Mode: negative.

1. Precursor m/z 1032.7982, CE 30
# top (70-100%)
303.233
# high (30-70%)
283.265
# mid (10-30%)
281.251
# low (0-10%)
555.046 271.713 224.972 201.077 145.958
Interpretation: Tentative composition C61H111NO9P-. Eluted at 19.7 min.
Candidates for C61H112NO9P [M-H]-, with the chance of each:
- CCCCCC=CCC=CCC=CCC=CCCCC(=O)OC(COC(=O)CCCCCCCCCCCCCCCCC)COP(=O)(O)OCCNC(=O)CCCCCCCCCCCCCCCCC (0.10)
- none of these (0.90)

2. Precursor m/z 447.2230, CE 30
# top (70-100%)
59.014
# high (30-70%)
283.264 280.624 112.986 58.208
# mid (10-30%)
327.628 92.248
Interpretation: Tentative composition C21H35O10-. This scan alone may not settle the call. Some main peaks are unassigned, so the spectrum may be mixed. Eluted at 19.7 min.

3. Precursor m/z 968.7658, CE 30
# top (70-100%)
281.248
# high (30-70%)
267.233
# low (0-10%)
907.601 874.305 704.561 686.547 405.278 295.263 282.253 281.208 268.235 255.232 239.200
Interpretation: [M-H]- of C56H108NO9P; a weak lead is CCCCCCCCC=CCCCCCCCC(=O)OC(COC(=O)CCCCCCCCCCCCCC)COP(=O)(O)OCCNC(=O)CCCCCCCCCCCCCCCCC or something close to it. The spectrum may be mixed. Eluted at 19.7 min.

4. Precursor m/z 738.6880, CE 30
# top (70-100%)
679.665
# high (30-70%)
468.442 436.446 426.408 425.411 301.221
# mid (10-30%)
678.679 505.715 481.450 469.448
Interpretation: Tentative composition C46H90NO5-. The selected precursor is its M+2 isotope peak. Eluted at 19.7 min.

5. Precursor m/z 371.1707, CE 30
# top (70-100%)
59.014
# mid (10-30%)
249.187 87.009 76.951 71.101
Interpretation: Tentative composition C18H27O8-. The spectrum may be mixed. Eluted at 19.7 min.

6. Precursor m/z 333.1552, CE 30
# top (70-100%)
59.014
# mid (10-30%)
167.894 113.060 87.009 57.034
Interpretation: Tentative composition C15H25O8-. Eluted at 19.8 min.

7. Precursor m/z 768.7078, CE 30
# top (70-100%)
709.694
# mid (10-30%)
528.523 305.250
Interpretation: Probably Cer 45:0;O3, C45H91NO4, as [M+CH3COO]-. This scan alone may not settle the call. Eluted at 19.7 min.

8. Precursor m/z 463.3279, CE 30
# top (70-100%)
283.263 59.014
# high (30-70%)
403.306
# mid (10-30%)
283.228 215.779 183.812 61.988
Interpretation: Mass differences fit C2H4O2 to 403.306. Tentative composition C24H47O8-. Another ion of the same compound would help confirm this. The spectrum may be mixed. Eluted at 19.7 min.

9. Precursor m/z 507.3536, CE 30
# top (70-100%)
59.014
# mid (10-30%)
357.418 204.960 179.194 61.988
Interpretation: Tentative formulas, best first: C27H47N4O5- 0.10. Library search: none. Eluted at 19.7 min.

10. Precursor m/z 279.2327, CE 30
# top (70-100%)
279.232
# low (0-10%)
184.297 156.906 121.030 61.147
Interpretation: Tentative composition C18H31O2-. Another ion of the same compound would help confirm this. Eluted at 19.7 min.

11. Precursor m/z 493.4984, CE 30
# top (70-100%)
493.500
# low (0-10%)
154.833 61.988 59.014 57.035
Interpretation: Tentative composition C33H65O2-. Eluted at 19.7 min.

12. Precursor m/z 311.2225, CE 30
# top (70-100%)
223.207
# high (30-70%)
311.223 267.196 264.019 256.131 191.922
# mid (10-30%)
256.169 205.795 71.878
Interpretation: Tentative composition C18H31O4-. The spectrum may be mixed. Eluted at 19.7 min.

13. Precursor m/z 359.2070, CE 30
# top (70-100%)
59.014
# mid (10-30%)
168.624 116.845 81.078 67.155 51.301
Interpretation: The ion is C18H31O7-. The spectrum may be mixed. Eluted at 19.7 min.

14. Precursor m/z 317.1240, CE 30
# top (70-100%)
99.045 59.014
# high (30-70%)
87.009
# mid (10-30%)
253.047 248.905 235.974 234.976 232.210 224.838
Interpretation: The ion is C14H21O8-. This scan alone may not settle the call. The spectrum may be mixed. Eluted at 19.7 min.

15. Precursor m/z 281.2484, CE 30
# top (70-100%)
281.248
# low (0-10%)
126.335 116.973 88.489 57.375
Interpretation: Tentative composition C18H33O2-. This scan alone may not settle the call. Eluted at 19.7 min.

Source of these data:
Organism: Caenorhabditis elegans
MS platform: Thermo Orbitrap ID-X Tribrid
Medium: NGM plates with OP50, 51 mM NaCl
Genotype: wild type
Method: negative mode lipidomics, C18
Time: day 1 adult
Material: whole worms (day 1 adults)
This injection: sample source: C.Elegans tissue
Title: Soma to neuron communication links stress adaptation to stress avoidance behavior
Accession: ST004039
